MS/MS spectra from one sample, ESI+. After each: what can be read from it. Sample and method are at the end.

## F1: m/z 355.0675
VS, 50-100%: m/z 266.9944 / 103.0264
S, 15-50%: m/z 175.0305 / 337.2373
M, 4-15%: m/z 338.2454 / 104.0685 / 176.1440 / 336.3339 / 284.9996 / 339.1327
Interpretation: Reads as siloxane background ion. A better scan would help confirm this. tR 56.2 min.

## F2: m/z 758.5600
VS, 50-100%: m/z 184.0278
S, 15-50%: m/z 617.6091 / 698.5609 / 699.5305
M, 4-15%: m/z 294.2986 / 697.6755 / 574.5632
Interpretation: Tentatively the lipid PC O-32:0;O (C40H82NO8P, [M+Na]+). This ion alone may not settle the call. tR 56.2 min.
Annotated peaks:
699.5305 C40H76O7P+

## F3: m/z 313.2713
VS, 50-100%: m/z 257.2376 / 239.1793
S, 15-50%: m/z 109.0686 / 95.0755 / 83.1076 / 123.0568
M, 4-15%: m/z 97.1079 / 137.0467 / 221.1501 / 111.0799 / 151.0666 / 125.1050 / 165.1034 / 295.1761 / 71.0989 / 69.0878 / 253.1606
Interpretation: The ion is C19H37O3+. A better scan would help confirm this. Much of the strong signal is not assigned to this ion. tR 56.3 min.

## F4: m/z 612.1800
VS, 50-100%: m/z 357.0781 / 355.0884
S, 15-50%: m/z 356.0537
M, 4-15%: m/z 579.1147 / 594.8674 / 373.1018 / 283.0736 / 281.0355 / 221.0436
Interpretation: Reads as siloxane background ion. A better scan would help confirm this. tR 56.4 min.

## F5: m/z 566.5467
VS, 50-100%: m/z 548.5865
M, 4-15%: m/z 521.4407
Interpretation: Best ion formula, uncertain: C36H72NO3+. Much of the strong signal is not assigned to this ion. tR 56.4 min.

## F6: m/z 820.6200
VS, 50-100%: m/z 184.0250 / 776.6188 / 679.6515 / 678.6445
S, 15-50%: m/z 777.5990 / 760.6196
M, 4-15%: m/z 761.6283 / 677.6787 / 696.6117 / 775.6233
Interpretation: Best ion formula, uncertain: C48H87NO7P+. A better scan would help confirm this. tR 56.6 min.

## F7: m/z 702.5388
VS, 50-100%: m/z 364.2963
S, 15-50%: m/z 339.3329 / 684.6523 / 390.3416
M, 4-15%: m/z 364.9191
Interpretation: C39H77NO7P+; most likely C39H76NO7P as [M+H]+. No structure assigned. Likely class: Glycerophospholipids. A better scan would help confirm this. tR 56.7 min.
Annotated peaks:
364.2963 C19H43NO3P+

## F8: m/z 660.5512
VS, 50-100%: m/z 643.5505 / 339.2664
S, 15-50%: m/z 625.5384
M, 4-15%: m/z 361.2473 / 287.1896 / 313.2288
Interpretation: Best ion formula, uncertain: C41H74NO5+. Likely class: Glycerolipids. A better scan would help confirm this. tR 56.7 min.
Annotated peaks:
643.5505 C41H73NO4+•
625.5384 C41H71NO3+•
339.2664 C24H35O+

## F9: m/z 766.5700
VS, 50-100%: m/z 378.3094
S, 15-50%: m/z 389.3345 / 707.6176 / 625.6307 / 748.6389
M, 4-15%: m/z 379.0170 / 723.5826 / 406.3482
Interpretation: Likely the lipid PC 36:3 (C44H82NO8P, [M+H-H2O]+). tR 56.9 min.

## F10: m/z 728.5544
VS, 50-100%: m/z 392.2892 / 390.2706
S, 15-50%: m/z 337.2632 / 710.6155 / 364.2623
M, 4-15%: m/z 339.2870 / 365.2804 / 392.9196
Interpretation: Best ion formula, uncertain: C41H79NO7P+. Likely class: Glycerophospholipids. tR 57.0 min.
Annotated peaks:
392.2892 C20H43NO4P+
365.2804 C19H42O4P+
364.2623 C25H34NO+
339.2870 C21H39O3+

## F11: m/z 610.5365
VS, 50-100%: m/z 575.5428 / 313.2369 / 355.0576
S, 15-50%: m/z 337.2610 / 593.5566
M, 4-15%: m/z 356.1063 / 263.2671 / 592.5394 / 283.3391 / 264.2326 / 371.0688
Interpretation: The ion is C37H72NO5+. A better scan would help confirm this. Much of the strong signal is not assigned to this ion. tR 57.0 min.

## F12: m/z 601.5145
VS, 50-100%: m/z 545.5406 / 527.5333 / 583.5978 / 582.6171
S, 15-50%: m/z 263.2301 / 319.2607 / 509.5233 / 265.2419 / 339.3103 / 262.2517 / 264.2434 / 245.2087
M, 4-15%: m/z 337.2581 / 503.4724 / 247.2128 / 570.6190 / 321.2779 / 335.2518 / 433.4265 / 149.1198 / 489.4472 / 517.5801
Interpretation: Best ion formula, uncertain: C39H69O4+. Much of the strong signal is not assigned to this ion. tR 57.0 min.

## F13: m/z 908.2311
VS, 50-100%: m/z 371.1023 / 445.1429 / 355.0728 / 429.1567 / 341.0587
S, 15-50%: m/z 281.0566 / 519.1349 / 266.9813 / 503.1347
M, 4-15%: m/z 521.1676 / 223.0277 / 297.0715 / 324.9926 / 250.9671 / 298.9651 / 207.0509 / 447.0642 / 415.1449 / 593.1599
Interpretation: Reads as siloxane background ion. A better scan would help confirm this. tR 57.0 min.

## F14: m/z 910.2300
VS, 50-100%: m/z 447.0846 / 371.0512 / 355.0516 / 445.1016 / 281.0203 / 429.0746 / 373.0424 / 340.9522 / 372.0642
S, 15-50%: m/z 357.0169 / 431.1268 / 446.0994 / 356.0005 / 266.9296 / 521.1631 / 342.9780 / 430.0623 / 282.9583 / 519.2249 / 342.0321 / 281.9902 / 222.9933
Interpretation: Reads as siloxane background ion. A better scan would help confirm this. tR 57.1 min.

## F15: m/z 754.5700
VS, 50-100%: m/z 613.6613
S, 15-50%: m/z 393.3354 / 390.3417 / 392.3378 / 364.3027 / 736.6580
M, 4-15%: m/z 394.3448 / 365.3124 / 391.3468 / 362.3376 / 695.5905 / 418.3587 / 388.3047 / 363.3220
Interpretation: Best ion formula, uncertain: C43H81NO7P+. Much of the strong signal is not assigned to this ion. tR 57.1 min.

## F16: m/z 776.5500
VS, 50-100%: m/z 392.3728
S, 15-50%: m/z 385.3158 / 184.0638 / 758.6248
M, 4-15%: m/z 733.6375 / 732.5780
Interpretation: The ion is C45H79NO7P+. A better scan would help confirm this. Much of the strong signal is not assigned to this ion. tR 57.2 min.

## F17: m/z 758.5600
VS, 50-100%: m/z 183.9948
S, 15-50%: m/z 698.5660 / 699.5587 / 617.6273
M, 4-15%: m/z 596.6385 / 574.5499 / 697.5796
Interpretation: Best ion formula, uncertain: C42H81NO8P+. A better scan would help confirm this. tR 57.3 min.

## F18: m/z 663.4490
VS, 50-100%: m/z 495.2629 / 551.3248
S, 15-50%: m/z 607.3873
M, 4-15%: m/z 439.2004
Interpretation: Likely Tris(2,4-di-tert-butylphenyl)phosphate, CC(C)(C)c1ccc(OP(=O)(Oc2ccc(C(C)(C)C)cc2C(C)(C)C)Oc2ccc(C(C)(C)C)cc2C(C)(C)C)c(C(C)(C)C)c1 (C42H63O4P, [M+H]+). Likely class: Organic phosphoric acids and derivatives. tR 57.4 min.
Possible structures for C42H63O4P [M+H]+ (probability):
Tris(2,4-di-tert-butylphenyl)phosphate, CC(C)(C)c1ccc(OP(=O)(Oc2ccc(C(C)(C)C)cc2C(C)(C)C)Oc2ccc(C(C)(C)C)cc2C(C)(C)C)c(C(C)(C)C)c1, p=0.80
tris(3,5-ditert-butylphenyl) phosphate, CC(C)(C)c1cc(OP(=O)(Oc2cc(C(C)(C)C)cc(C(C)(C)C)c2)Oc2cc(C(C)(C)C)cc(C(C)(C)C)c2)cc(C(C)(C)C)c1, p=0.04
not listed, p=0.16
Annotated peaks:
607.3873 C38H56O4P+
551.3248 C34H48O4P+
495.2629 C30H40O4P+
439.2004 C26H32O4P+

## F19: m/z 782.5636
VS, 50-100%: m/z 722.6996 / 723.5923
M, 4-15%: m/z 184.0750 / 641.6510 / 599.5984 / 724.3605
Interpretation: Best ion formula, uncertain: C44H81NO8P+. Much of the strong signal is not assigned to this ion. tR 57.5 min.

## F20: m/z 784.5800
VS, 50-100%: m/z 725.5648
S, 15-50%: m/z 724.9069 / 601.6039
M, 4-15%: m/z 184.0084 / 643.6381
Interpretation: Tentatively the lipid PC 36:3 (C44H82NO8P, [M+H]+). A better scan would help confirm this. tR 57.6 min.
Annotated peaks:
725.5648 C42H80NO6P+•

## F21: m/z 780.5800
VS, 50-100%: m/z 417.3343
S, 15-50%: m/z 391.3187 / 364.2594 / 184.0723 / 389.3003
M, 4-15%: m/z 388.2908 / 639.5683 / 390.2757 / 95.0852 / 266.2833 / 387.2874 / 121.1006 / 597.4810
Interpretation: Fragments with one fitting formula: 121.1006 C9H13+, 95.0852 C7H11+. tR 57.6 min.

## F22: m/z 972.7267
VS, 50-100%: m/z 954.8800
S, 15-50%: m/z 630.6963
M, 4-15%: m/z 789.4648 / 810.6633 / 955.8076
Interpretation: Best ion formula, uncertain: C54H102NO13+. A better scan would help confirm this. Much of the strong signal is not assigned to this ion. tR 57.7 min.

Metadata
Organism or sample type: Mus musculus
Instrument: LTQ Orbitrap Velos
Method: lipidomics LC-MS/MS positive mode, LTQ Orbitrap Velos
Time: 7 days
Material: lung
Project: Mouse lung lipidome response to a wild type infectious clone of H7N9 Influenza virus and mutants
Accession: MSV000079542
